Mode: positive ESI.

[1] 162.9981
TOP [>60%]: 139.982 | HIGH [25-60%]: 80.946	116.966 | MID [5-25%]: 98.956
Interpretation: Likely inorganic or metal-containing ion. Confidence 0.80. Observed at 2.2 min.

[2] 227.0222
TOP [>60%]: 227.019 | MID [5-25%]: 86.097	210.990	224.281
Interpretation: Likely inorganic or metal-containing ion. This scan alone may not settle the call. Confidence 0.78. Observed at 2.2 min.

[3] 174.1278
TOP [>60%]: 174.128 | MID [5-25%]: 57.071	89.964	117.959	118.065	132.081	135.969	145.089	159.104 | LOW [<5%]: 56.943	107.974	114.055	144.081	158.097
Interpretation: Tentatively 2,2,4-Trimethyl-1,2-dihydroquinoline, CC1=CC(C)(C)Nc2ccccc21 (C12H15N, [M+H]+). Confidence 0.64. Observed at 2.2 min.
Candidates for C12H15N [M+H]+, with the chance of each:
2,2,4-Trimethyl-1,2-dihydroquinoline, CC1=CC(C)(C)Nc2ccccc21: 0.64
3-tert-butyl-1H-indole, CC(C)(C)c1c[nH]c2ccccc12: 0.06
2-tert-butyl-3H-indole, CC(C)(C)C1=Nc2ccccc2C1: 0.04
not listed: 0.26

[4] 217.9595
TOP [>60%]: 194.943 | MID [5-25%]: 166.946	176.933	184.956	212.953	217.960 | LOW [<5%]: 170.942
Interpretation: Likely inorganic or metal-containing ion. Confidence 0.80. Observed at 2.2 min.

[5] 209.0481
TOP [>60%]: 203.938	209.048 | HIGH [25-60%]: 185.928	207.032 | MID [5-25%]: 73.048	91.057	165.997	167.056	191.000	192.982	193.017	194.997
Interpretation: Likely inorganic or metal-containing ion. This scan alone may not settle the call. Confidence 0.78. Observed at 2.2 min.

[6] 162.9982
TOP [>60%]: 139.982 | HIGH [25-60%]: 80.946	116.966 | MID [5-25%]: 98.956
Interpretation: Likely inorganic or metal-containing ion. Confidence 0.80. Observed at 2.3 min.

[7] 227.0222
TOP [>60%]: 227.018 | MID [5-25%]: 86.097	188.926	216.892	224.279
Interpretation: Likely inorganic or metal-containing ion. This scan alone may not settle the call. Confidence 0.78. Observed at 2.3 min.

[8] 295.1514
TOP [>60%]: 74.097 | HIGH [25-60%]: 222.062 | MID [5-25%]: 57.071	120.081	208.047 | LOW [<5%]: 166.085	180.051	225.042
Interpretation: Small ions: 120.081 C8H10N+, 74.097 C4H12N+, 57.071 C4H9+. Observed at 2.3 min.

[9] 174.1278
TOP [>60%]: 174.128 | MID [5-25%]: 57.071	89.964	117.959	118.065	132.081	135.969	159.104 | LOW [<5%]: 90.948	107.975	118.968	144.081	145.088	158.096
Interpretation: Tentatively 2,2,4-Trimethyl-1,2-dihydroquinoline, CC1=CC(C)(C)Nc2ccccc21 (C12H15N, [M+H]+). Confidence 0.65. Observed at 2.3 min.
Candidates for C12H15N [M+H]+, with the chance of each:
2,2,4-Trimethyl-1,2-dihydroquinoline, CC1=CC(C)(C)Nc2ccccc21: 0.65
3-tert-butyl-1H-indole, CC(C)(C)c1c[nH]c2ccccc12: 0.06
2-tert-butyl-3H-indole, CC(C)(C)C1=Nc2ccccc2C1: 0.04
not listed: 0.25

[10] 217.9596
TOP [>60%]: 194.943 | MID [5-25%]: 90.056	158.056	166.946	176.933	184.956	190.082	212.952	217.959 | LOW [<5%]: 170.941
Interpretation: Likely inorganic or metal-containing ion. Confidence 0.80. Observed at 2.3 min.

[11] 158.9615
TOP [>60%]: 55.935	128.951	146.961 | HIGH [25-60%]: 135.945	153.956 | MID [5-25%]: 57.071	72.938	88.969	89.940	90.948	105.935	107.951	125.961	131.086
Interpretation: Likely inorganic or metal-containing ion. Confidence 0.80. Observed at 2.3 min.

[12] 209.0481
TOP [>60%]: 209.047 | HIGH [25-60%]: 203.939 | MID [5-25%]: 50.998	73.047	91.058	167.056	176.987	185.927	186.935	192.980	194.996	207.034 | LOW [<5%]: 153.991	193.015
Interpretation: Likely inorganic or metal-containing ion. This scan alone may not settle the call. Confidence 0.78. Observed at 2.3 min.

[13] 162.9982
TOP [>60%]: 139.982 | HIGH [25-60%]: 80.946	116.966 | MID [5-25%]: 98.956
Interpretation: Likely inorganic or metal-containing ion. Confidence 0.80. Observed at 2.4 min.

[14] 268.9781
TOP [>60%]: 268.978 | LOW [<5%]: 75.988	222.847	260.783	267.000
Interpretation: Likely inorganic or metal-containing ion. Confidence 0.65. Observed at 2.4 min.

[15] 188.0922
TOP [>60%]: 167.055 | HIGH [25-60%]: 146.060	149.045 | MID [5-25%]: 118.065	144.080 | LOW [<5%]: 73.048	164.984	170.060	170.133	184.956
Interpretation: Likely siloxane background ion. Confidence 0.95. Observed at 2.4 min.

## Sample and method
Sample origin: Synechococcus elongatus PCC 7942
Mass spectrometer: Q Exactive HF
Run details: extract: methanol-water (4:1); method: C18 reverse phase, positive ESI, Q Exactive HF; material: cell pellet
Dataset: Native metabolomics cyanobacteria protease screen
